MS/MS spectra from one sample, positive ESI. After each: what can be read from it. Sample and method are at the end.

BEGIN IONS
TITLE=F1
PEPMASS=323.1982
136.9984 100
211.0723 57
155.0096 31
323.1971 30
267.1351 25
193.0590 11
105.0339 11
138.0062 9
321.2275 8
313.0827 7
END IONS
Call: Best ion formula, uncertain: C15H32O5P+. This scan alone may not settle the call. (p = 0.69). RT = 5.7 min.
Annotated peaks: m/z 323.1971 precursor; m/z 267.1351 C11H24O5P+; m/z 211.0723 C7H16O5P+; m/z 155.0096 C3H8O5P+; m/z 136.9984 C3H6O4P+; m/z 105.0339 C7H5O+
Structure candidates for C15H31O5P [M+H]+, most likely first: (1-dodecoxy-1-oxopropan-2-yl)phosphonic acid, CCCCCCCCCCCCOC(=O)C(C)P(=O)(O)O, p=16%; butyl 3-dibutoxyphosphorylpropanoate, CCCCOC(=O)CCP(=O)(OCCCC)OCCCC, p=4%; (3-dodecoxy-3-oxopropyl)phosphonic acid, CCCCCCCCCCCCOC(=O)CCP(=O)(O)O, p=3%; butyl 3-[bis[(2-methylpropan-2-yl)oxy]phosphoryl]propanoate, CCCCOC(=O)CCP(=O)(OC(C)(C)C)OC(C)(C)C, p=3%; other, p=74%

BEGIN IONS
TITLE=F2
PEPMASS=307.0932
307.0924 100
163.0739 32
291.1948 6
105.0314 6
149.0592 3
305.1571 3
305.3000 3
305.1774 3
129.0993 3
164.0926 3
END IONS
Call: Best ion formula, uncertain: C17H16NaO4+. This scan alone may not settle the call. RT = 5.7 min

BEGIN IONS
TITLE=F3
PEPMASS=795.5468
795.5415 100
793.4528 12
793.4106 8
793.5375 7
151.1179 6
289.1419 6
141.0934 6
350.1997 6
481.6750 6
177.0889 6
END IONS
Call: Best ion formula, uncertain: C39H80NaO14+. Another ion of the same compound would help confirm this. RT = 5.7 min

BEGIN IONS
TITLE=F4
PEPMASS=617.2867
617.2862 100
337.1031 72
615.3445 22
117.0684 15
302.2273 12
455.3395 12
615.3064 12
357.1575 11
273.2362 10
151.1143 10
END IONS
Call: Best ion formula, uncertain: C38H42NaO6+. Another ion of the same compound would help confirm this. RT = 5.7 min

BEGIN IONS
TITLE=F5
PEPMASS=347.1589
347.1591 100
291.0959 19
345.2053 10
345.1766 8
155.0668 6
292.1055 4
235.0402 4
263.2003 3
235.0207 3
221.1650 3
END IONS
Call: Best ion formula, uncertain: C14H29NaO6P+. This scan alone may not settle the call. RT = 5.7 min

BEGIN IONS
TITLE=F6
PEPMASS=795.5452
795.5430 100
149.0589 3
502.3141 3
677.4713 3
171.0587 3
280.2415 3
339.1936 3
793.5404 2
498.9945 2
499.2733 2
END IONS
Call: Best ion formula, uncertain: C39H80NaO14+. Another ion of the same compound would help confirm this. RT = 5.7 min

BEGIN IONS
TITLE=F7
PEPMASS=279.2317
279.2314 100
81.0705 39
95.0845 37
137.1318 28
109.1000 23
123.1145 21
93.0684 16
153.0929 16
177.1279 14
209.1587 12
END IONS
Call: Ion formula C18H31O2+; adduct and structure open. RT = 5.8 min

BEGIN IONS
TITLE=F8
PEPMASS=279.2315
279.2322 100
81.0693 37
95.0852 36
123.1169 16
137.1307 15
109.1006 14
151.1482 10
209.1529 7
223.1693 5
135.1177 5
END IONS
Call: Probably FA 18:3, C18H30O2, as [M+H]+. (p = 0.81). RT = 5.8 min.
Annotated peaks: m/z 279.2322 precursor; m/z 223.1693 C14H23O2+; m/z 209.1529 C13H21O2+; m/z 151.1482 C11H19+; m/z 123.1169 C9H15+; m/z 109.1006 C8H13+; m/z 95.0852 C7H11+; m/z 81.0693 C6H9+

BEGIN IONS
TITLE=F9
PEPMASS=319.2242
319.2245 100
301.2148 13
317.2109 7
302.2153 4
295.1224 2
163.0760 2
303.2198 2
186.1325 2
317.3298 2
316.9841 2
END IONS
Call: Best ion formula, uncertain: C18H32NaO3+. This scan alone may not settle the call. RT = 5.8 min

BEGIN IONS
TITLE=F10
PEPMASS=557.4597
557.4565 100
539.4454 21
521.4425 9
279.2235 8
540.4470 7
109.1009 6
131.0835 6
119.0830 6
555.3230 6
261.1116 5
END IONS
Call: Best ion formula, uncertain: C36H61O4+. This scan alone may not settle the call. RT = 5.8 min

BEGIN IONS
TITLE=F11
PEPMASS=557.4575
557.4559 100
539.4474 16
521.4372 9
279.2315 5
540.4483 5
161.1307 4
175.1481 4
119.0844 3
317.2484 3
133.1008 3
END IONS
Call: Best ion formula, uncertain: C36H61O4+. (p = 0.81). RT = 5.8 min.
Annotated peaks: m/z 557.4559 precursor; m/z 539.4474 C36H59O3+; m/z 317.2484 C21H33O2+; m/z 279.2315 C18H31O2+; m/z 175.1481 C13H19+; m/z 133.1008 C10H13+; m/z 119.0844 C9H11+

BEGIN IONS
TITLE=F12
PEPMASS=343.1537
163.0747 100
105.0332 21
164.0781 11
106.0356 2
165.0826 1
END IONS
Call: [M+H]+ of C20H22O5; probably Di(propylene glycol) dibenzoate, CC(COCC(C)OC(=O)c1ccccc1)OC(=O)c1ccccc1 or a near isomer. Likely class: Benzene and substituted derivatives. (p = 0.84). RT = 5.8 min.
Annotated peaks: m/z 163.0747 C10H11O2+; m/z 105.0332 C7H5O+
Structure candidates for C20H22O5 [M+H]+, most likely first: Di(propylene glycol) dibenzoate, CC(COCC(C)OC(=O)c1ccccc1)OC(=O)c1ccccc1, p=34%; 2-(2-benzoyloxypropoxy)propyl benzoate, CC(COC(=O)c1ccccc1)OCC(C)OC(=O)c1ccccc1, p=11%; 3-(3-benzoyloxypropoxy)propyl benzoate, O=C(OCCCOCCCOC(=O)c1ccccc1)c1ccccc1, p=10%; 2-(1-benzoyloxypropan-2-yloxy)propyl benzoate, CC(COC(=O)c1ccccc1)OC(C)COC(=O)c1ccccc1, p=9%; other, p=36%

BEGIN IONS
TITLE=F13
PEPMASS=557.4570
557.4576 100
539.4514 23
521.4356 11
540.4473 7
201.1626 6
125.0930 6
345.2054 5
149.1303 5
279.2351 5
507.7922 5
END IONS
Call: Best ion formula, uncertain: C36H61O4+. RT = 5.8 min

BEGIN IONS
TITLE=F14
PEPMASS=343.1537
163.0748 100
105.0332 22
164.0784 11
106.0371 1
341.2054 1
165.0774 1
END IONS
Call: [M+H]+ of C20H22O5; probably Di(propylene glycol) dibenzoate, CC(COCC(C)OC(=O)c1ccccc1)OC(=O)c1ccccc1 or a near isomer. Likely class: Benzene and substituted derivatives. (p = 0.84). RT = 5.8 min.
Annotated peaks: m/z 163.0748 C10H11O2+; m/z 105.0332 C7H5O+
Structure candidates for C20H22O5 [M+H]+, most likely first: Di(propylene glycol) dibenzoate, CC(COCC(C)OC(=O)c1ccccc1)OC(=O)c1ccccc1, p=34%; 2-(2-benzoyloxypropoxy)propyl benzoate, CC(COC(=O)c1ccccc1)OCC(C)OC(=O)c1ccccc1, p=11%; 3-(3-benzoyloxypropoxy)propyl benzoate, O=C(OCCCOCCCOC(=O)c1ccccc1)c1ccccc1, p=10%; 2-(1-benzoyloxypropan-2-yloxy)propyl benzoate, CC(COC(=O)c1ccccc1)OC(C)COC(=O)c1ccccc1, p=9%; other, p=36%

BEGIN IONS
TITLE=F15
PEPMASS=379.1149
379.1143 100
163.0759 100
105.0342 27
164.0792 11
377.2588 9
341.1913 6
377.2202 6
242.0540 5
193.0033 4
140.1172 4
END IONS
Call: Best ion formula, uncertain: C20H20NaO6+. This scan alone may not settle the call. (p = 0.81). RT = 5.9 min.
Annotated peaks: m/z 379.1143 precursor; m/z 163.0759 C10H11O2+; m/z 105.0342 C7H5O+

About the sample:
Organism or sample type: Homo sapiens
MS platform: maXis
Preparation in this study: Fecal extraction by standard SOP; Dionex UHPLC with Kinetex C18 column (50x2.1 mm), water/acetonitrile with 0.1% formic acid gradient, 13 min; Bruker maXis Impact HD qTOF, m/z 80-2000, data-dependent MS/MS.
Material: feces
Study: Danone fermentation study
